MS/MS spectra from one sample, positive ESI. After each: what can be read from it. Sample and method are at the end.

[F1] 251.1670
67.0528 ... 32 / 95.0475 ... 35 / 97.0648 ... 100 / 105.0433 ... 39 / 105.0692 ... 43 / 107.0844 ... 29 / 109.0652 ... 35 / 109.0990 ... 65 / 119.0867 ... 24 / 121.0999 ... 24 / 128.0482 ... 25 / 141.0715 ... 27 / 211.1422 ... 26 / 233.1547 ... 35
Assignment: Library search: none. No confident formula. Losses from the precursor: H2O to 233.1547. Retention time: 3.3 min.

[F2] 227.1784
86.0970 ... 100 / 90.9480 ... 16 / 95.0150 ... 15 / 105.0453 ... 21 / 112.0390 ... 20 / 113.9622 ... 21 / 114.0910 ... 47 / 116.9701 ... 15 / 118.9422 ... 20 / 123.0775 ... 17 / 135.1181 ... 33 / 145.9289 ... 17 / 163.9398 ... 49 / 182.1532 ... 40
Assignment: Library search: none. No confident formula. Losses from the precursor: CH3NO to 182.1532. Retention time: 3.4 min.

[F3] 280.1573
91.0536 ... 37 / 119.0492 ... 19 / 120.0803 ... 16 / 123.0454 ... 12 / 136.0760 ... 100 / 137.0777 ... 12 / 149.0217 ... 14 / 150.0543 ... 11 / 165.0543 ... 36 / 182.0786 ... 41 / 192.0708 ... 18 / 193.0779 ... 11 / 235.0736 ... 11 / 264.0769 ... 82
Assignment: Composition C15H22NO4+; not identified further. Retention time: 3.4 min.

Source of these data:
Acquired on: Xevo G2 Q-Tof
Sample: run type: medium control
Dataset: Stachybotrys at
